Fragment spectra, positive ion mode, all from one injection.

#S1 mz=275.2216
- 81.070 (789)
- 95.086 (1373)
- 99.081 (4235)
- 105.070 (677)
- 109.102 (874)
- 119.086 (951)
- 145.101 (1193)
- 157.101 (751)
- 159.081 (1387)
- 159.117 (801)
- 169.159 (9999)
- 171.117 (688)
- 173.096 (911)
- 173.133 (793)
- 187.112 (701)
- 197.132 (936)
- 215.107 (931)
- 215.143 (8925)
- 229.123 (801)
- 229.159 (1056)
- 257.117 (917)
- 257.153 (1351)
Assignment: Likely formula C15H30O4 ([M+H]+, ion C15H31O4+). Observed at 8.6 min.
Assigned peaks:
  81.070 C6H9+
  95.086 C7H11+
  99.081 C6H11O+
  105.070 C8H9+
  109.102 C8H13+
  119.086 C9H11+
  159.117 C12H15+
  169.159 C11H21O+
  173.133 C13H17+

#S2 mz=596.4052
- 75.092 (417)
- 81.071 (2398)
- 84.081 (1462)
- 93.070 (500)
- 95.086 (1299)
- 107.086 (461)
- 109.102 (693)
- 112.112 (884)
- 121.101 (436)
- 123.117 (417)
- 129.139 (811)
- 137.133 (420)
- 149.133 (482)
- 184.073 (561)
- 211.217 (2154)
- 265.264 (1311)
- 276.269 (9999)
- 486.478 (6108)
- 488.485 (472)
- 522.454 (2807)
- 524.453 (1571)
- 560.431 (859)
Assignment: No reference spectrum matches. No formula scored well. Low-mass fragments fit 129.139 C7H17N2+, 112.112 C7H14N+, 109.102 C8H13+, 95.086 C7H11+, 84.081 C5H10N+, 81.071 C6H9+. Observed at 8.6 min.

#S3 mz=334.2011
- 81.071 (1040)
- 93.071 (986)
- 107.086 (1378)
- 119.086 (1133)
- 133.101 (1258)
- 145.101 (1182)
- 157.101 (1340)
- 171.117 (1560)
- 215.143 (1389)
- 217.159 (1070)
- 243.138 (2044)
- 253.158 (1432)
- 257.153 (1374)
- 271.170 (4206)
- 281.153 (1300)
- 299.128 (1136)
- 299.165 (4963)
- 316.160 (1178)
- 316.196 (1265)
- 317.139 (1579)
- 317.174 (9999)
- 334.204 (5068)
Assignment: Likely formula C19H24O4 ([M+NH4]+, ion C19H28NO4+). Observed at 8.7 min.
Assigned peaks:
  81.071 C6H9+
  93.071 C7H9+
  107.086 C8H11+
  119.086 C9H11+
  157.101 C12H13+
  171.117 C13H15+
  215.143 C15H19O+
  217.159 C15H21O+
  243.138 C16H19O2+ (loss of C3H9NO2)
  271.170 C18H23O2+ (loss of CH5NO2)
  299.165 C19H23O3+ (loss of H2O + NH3)
  334.204 precursor

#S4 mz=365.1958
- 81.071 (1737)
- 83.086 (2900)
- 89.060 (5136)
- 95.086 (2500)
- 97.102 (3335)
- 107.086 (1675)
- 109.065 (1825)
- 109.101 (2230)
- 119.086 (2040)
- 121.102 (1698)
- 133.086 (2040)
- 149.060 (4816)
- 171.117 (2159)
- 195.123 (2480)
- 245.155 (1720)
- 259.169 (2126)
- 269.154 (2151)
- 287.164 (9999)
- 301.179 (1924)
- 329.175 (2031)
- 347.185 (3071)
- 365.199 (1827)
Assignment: Likely formula C20H28O6 ([M+H]+, ion C20H29O6+). Observed at 8.7 min.
Candidates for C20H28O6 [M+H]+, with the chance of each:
  CC(=O)OC1CCC(C)(C)C2(O)C(O)C3C(=O)C4=C(CC3CC12)OCC4 0.09
  COC(=O)C1(C)CCCC2(C)C1CCC1(O)OC12CCC1=CCOC1=O 0.04
  other 0.87
Assigned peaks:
  81.071 C6H9+
  83.086 C6H11+
  89.060 C4H9O2+
  95.086 C7H11+
  97.102 C7H13+
  107.086 C8H11+
  109.065 C7H9O+
  109.101 C8H13+
  119.086 C9H11+
  149.060 C9H9O2+
  171.117 C13H15+
  195.123 C8H19O5+
  245.155 C16H21O2+
  269.154 C18H21O2+ (loss of C2H8O4)
  365.199 precursor

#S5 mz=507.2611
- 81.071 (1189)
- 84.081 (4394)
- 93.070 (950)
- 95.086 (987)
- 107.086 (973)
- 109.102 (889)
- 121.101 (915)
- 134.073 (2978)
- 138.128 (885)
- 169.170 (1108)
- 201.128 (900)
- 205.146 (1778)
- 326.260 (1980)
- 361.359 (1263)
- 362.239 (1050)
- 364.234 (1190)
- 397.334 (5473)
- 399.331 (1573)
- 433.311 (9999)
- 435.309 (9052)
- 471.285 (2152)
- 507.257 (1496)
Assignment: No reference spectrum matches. No formula scored well. Precursor loses HCl to 471.285. Low-mass fragments fit 169.170 C10H21N2+, 138.128 C9H16N+, 109.102 C8H13+, 107.086 C8H11+, 95.086 C7H11+, 93.070 C7H9+, 84.081 C5H10N+. Observed at 8.7 min.

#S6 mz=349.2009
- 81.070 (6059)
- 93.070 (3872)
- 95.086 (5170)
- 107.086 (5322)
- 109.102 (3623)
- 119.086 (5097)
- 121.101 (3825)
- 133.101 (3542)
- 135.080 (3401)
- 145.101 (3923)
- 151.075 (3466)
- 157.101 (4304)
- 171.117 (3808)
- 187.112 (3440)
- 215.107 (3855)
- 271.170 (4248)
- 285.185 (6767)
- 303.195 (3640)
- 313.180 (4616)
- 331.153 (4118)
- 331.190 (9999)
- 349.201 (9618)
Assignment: Likely formula C20H28O5 ([M+H]+, ion C20H29O5+). Observed at 8.7 min.
Assigned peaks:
  81.070 C6H9+
  93.070 C7H9+
  95.086 C7H11+
  107.086 C8H11+
  109.102 C8H13+
  119.086 C9H11+
  135.080 C9H11O+
  151.075 C9H11O2+
  157.101 C12H13+
  171.117 C13H15+
  187.112 C13H15O+
  215.107 C14H15O2+
  271.170 C18H23O2+ (loss of C2H6O3)
  285.185 C19H25O2+ (loss of CH2O2 + H2O)
  331.190 C20H27O4+ (loss of H2O)
  349.201 precursor

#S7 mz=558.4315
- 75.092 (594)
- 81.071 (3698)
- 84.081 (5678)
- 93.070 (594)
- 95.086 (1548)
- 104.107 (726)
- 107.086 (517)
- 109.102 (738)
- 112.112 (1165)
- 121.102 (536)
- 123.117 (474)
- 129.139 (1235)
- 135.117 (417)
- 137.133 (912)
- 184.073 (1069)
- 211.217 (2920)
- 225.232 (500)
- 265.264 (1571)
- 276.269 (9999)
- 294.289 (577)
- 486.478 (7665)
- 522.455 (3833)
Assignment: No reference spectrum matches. No formula scored well. Low-mass fragments fit 137.133 C10H17+, 129.139 C7H17N2+, 112.112 C7H14N+, 109.102 C8H13+, 107.086 C8H11+, 104.107 C5H14NO+, 95.086 C7H11+, 93.070 C7H9+, 84.081 C5H10N+, 81.071 C6H9+. Observed at 8.7 min.

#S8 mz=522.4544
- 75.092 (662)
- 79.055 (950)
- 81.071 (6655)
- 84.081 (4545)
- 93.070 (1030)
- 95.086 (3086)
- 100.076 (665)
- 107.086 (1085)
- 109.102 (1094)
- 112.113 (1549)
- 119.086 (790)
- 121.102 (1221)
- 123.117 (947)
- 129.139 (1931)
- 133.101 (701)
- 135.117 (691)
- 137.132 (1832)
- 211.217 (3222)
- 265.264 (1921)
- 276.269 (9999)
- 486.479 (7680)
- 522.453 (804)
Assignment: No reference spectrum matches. No formula scored well. Precursor loses HCl to 486.479. Low-mass fragments fit 137.132 C10H17+, 135.117 C10H15+, 129.139 C7H17N2+, 123.117 C9H15+, 119.086 C9H11+, 112.113 C7H14N+, 109.102 C8H13+, 107.086 C8H11+, 100.076 C5H10NO+, 95.086 C7H11+, 93.070 C7H9+, 84.081 C5H10N+, 81.071 C6H9+, 79.055 C6H7+, 75.092 C3H11N2+. Observed at 8.8 min.

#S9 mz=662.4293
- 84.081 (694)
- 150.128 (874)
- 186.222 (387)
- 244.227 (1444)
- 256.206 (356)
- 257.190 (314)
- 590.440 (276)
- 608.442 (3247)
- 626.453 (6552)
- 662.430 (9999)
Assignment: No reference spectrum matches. No formula scored well. Low-mass fragments fit 150.128 C10H16N+, 84.081 C5H10N+. Observed at 8.8 min.

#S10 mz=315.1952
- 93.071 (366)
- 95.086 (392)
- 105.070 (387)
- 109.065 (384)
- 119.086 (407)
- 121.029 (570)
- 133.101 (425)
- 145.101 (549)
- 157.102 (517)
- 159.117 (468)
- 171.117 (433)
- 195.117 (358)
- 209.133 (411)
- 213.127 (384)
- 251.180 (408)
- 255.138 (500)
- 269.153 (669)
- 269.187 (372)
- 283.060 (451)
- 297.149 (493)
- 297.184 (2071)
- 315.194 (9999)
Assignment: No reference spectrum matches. No formula scored well. Precursor loses CH2O2 + H2O to 251.180. Low-mass fragments fit 159.117 C12H15+, 157.102 C12H13+, 119.086 C9H11+, 109.065 C7H9O+, 105.070 C8H9+, 95.086 C7H11+, 93.071 C7H9+. Observed at 8.8 min.

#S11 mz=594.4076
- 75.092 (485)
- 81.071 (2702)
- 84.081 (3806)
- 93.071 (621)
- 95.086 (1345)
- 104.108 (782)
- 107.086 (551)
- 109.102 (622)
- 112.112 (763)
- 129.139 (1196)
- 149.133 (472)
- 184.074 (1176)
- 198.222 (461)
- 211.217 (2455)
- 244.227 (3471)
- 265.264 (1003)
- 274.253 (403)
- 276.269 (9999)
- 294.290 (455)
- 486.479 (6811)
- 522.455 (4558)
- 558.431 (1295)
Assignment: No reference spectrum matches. No formula scored well. Low-mass fragments fit 129.139 C7H17N2+, 112.112 C7H14N+, 109.102 C8H13+, 107.086 C8H11+, 104.108 C5H14NO+, 95.086 C7H11+, 93.071 C7H9+, 84.081 C5H10N+, 81.071 C6H9+. Observed at 8.8 min.

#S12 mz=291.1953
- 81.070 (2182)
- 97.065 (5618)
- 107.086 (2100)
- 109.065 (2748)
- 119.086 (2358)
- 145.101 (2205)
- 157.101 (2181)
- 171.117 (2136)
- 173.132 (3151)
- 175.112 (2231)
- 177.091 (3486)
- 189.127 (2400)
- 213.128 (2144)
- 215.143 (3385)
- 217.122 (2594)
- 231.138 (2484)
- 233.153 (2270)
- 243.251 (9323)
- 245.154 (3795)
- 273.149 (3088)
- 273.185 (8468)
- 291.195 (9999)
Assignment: The ion is C18H27O3+. Observed at 8.8 min.
Assigned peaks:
  81.070 C6H9+
  97.065 C6H9O+
  107.086 C8H11+
  109.065 C7H9O+
  119.086 C9H11+
  157.101 C12H13+
  171.117 C13H15+
  173.132 C13H17+
  175.112 C12H15O+
  177.091 C11H13O2+
  189.127 C13H17O+
  213.128 C15H17O+ (loss of C3H10O2)
  215.143 C15H19O+ (loss of C3H8O2)
  217.122 C14H17O2+ (loss of C4H10O)
  231.138 C15H19O2+ (loss of C3H8O)
  245.154 C16H21O2+ (loss of C2H6O)
  273.185 C18H25O2+ (loss of H2O)
  291.195 precursor

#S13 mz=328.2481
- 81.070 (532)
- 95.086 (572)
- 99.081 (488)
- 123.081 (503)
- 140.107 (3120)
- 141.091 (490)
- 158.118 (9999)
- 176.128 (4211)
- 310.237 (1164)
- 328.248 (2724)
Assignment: Likely CC(C)CC1NC(=O)CCCCCCCC(C)OC(=O)CC1O or a close isomer (C18H33NO4, [M+H]+). Observed at 8.9 min.
Candidates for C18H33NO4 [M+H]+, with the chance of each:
  CC(C)CC1NC(=O)CCCCCCCC(C)OC(=O)CC1O 0.32
  other 0.68
Assigned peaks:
  81.070 C6H9+
  95.086 C7H11+
  99.081 C6H11O+
  123.081 C8H11O+
  140.107 C8H14NO+
  141.091 C8H13O2+
  158.118 C8H16NO2+
  176.128 C8H18NO3+
  328.248 precursor

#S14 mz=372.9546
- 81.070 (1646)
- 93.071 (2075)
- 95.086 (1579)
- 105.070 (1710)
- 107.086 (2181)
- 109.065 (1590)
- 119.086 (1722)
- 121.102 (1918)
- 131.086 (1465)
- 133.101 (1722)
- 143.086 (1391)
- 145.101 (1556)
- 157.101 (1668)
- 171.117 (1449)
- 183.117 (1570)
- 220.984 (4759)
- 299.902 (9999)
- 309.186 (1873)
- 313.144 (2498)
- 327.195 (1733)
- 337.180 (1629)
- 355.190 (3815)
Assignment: Likely formula C13H14Br2N2O ([M+H]+, ion C13H15Br2N2O+). Class: Indoles and derivatives. Observed at 9.0 min.
Assigned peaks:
  81.070 C6H9+
  93.071 C7H9+
  95.086 C7H11+
  105.070 C8H9+
  107.086 C8H11+
  109.065 C7H9O+
  119.086 C9H11+
  131.086 C10H11+
  143.086 C11H11+
  157.101 C12H13+
  171.117 C13H15+
  220.984 C10H8BrN+•

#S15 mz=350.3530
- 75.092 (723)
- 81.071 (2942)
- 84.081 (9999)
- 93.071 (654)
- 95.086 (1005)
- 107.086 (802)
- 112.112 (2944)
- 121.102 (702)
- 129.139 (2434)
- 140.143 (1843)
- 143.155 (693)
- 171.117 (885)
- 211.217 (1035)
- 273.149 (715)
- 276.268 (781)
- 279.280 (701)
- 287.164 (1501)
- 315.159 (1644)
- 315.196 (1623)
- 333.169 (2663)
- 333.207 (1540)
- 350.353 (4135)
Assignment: Likely formula C22H43N3 ([M+H]+, ion C22H44N3+). Observed at 9.0 min.
Assigned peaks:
  75.092 C3H11N2+
  81.071 C6H9+
  84.081 C5H10N+
  93.071 C7H9+
  95.086 C7H11+
  107.086 C8H11+
  112.112 C7H14N+
  129.139 C7H17N2+
  140.143 C9H18N+
  143.155 C8H19N2+
  171.117 C13H15+
  211.217 C13H27N2+
  279.280 C18H35N2+ (loss of C4H9N)
  350.353 precursor

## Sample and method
Source given for the study: environmental samples
MS platform: Q Exactive
Study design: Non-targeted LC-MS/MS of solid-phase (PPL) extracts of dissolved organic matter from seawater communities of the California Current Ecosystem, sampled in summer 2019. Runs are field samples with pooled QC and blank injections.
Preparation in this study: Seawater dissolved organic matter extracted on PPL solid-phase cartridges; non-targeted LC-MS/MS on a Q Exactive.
Extract: PPL solid-phase extraction
Setting: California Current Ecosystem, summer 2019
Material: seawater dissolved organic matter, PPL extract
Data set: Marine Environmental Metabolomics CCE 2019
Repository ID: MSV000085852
